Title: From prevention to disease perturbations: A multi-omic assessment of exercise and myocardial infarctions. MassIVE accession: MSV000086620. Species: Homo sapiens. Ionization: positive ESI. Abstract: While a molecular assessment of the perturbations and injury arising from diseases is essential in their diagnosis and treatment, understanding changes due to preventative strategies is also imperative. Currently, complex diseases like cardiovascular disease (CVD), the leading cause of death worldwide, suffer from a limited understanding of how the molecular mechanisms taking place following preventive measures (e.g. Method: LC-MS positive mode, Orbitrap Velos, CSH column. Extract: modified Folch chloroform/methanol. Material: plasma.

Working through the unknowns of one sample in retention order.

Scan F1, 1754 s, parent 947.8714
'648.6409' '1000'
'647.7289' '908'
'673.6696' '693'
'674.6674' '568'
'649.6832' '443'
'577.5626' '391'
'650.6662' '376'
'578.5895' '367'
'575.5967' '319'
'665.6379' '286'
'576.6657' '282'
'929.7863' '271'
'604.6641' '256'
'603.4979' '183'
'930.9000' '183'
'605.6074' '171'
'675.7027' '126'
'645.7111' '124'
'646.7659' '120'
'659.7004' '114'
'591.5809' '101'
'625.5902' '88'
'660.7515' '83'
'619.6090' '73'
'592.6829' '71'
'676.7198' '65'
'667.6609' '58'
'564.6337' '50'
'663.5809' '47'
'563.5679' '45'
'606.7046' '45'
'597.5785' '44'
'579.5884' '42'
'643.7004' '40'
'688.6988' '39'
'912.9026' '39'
Best ion formula, uncertain: C59H115N2O6+. This scan alone may not settle the call. Estimated probability 0.78.

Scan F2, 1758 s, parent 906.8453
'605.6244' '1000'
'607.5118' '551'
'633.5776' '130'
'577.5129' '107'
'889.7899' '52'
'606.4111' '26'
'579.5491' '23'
Fragment formulas: 633.5776 C41H77O4+, 605.6244 C41H81O2+. Best ion formula, uncertain: C57H112NO6+.

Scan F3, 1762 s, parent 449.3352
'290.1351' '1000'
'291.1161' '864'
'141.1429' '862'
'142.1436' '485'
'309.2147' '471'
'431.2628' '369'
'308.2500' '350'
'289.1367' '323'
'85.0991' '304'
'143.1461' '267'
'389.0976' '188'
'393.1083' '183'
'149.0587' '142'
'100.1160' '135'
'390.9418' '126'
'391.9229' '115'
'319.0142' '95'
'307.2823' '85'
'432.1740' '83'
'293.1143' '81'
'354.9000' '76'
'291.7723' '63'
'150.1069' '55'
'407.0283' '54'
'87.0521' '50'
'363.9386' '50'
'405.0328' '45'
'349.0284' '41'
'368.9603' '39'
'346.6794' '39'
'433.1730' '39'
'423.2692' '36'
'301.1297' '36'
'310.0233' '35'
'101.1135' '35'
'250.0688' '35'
Best ion formula, uncertain: C26H45N2O4+. This scan alone may not settle the call. Much of the strong signal is not assigned to this ion.

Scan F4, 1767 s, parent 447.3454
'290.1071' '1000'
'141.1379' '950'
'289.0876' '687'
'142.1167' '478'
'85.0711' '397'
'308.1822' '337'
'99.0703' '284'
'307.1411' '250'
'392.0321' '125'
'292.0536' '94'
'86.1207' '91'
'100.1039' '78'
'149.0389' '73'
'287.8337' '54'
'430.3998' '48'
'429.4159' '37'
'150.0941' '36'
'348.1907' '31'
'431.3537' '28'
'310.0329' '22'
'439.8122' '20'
Best ion formula, uncertain: C28H47O4+. This scan alone may not settle the call. Much of the strong signal is not assigned to this ion.

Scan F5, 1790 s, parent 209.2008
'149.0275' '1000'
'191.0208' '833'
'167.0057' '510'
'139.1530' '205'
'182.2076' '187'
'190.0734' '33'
Composition C13H25N2+; not identified further. This scan alone may not settle the call. Much of the strong signal is not assigned to this ion.

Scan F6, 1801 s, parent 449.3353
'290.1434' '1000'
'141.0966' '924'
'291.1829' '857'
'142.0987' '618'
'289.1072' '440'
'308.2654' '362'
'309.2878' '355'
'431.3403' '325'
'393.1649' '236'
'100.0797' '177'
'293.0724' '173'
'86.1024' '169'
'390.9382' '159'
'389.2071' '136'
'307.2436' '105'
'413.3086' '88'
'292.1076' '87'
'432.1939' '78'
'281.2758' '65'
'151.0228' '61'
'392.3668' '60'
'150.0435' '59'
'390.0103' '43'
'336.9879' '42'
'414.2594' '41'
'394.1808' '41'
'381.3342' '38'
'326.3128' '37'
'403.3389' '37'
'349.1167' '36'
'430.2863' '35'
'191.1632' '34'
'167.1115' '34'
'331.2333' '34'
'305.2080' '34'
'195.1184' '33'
Best ion formula, uncertain: C26H45N2O4+. This scan alone may not settle the call. Much of the strong signal is not assigned to this ion.

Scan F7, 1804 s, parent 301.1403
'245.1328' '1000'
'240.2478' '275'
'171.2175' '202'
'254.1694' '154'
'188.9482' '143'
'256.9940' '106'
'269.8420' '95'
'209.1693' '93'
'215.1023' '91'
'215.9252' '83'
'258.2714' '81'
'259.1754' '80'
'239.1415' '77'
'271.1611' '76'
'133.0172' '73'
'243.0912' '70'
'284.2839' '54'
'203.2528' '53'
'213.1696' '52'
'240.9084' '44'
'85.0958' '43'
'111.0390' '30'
Best ion formula, uncertain: C16H22NaO4+. This scan alone may not settle the call.

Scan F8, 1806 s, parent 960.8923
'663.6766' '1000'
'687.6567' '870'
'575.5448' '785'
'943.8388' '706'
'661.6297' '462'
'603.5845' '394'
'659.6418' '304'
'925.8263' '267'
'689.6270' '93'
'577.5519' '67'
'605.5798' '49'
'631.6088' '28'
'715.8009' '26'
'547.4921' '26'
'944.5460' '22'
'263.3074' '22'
Best ion formula, uncertain: C61H118NO6+.

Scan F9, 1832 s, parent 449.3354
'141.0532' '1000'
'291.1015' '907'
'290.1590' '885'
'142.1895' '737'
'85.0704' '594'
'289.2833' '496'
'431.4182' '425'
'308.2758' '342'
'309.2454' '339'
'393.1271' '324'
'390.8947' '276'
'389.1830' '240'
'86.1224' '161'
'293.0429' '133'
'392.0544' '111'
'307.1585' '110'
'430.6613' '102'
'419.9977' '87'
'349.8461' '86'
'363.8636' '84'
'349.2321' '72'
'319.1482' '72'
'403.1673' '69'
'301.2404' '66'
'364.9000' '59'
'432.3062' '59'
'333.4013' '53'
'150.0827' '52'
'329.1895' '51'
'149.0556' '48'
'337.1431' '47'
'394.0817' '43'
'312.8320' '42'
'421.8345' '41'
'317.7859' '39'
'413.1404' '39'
Best ion formula, uncertain: C26H45N2O4+. This scan alone may not settle the call. Much of the strong signal is not assigned to this ion.

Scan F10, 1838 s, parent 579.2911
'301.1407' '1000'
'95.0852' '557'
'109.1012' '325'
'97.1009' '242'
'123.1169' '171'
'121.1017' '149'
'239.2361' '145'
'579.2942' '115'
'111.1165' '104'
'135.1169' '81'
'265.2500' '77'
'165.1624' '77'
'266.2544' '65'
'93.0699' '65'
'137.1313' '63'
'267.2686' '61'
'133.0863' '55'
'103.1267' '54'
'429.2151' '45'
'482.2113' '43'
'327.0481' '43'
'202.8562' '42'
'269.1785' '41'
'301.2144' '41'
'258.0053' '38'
Assigned ions: 301.1407 C16H22NaO4+, 109.1012 C8H13+, 97.1009 C7H13+, 95.0852 C7H11+. Best ion formula, uncertain: C32H44NaO8+. Estimated probability 0.59.

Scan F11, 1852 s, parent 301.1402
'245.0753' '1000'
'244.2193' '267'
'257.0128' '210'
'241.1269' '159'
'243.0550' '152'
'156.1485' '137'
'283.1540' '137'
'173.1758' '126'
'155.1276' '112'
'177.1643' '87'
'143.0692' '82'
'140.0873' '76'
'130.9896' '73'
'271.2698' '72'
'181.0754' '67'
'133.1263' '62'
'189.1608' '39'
Composition C16H22NaO4+; not identified further. This scan alone may not settle the call.

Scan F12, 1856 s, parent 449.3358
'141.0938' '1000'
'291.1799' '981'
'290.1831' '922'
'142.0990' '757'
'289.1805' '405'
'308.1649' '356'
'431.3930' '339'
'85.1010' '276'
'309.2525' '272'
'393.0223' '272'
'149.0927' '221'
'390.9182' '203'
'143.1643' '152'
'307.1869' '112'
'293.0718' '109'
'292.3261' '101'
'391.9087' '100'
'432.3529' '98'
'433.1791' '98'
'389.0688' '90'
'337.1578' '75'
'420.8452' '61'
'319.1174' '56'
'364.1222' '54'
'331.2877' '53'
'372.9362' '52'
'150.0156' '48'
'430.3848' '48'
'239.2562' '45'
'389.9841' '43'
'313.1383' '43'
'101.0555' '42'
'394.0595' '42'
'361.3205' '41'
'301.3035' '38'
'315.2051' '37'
Best ion formula, uncertain: C26H45N2O4+. This scan alone may not settle the call. Much of the strong signal is not assigned to this ion.

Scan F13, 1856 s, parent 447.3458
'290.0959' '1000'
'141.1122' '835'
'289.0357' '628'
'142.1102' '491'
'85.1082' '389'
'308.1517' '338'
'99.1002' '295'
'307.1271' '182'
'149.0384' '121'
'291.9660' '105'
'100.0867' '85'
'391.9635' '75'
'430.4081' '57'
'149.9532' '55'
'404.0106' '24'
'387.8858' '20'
Best ion formula, uncertain: C28H47O4+. This scan alone may not settle the call. Much of the strong signal is not assigned to this ion.

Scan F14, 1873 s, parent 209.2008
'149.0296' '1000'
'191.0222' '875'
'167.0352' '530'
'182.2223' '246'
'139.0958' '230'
Reads as siloxane background ion. This scan alone may not settle the call. Estimated probability 0.92.

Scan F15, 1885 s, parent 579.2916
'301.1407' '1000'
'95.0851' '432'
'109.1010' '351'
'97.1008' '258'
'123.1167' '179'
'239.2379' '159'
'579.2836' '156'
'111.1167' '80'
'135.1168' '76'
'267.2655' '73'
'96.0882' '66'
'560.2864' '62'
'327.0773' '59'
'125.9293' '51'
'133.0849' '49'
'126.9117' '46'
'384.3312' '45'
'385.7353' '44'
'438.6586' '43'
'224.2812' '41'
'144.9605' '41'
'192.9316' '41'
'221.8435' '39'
Fragments: 301.1407 C16H22NaO4+, 123.1167 C9H15+, 111.1167 C8H15+, 109.1010 C8H13+, 97.1008 C7H13+, 95.0851 C7H11+. Best ion formula, uncertain: C32H44NaO8+. Estimated probability 0.59.

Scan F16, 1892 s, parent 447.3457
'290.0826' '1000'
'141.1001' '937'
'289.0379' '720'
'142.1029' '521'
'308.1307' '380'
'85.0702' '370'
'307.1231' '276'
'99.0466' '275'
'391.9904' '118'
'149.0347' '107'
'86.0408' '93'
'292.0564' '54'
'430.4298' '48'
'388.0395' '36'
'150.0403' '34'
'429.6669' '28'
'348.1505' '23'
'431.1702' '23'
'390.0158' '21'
Best ion formula, uncertain: C28H47O4+. This scan alone may not settle the call. Much of the strong signal is not assigned to this ion.
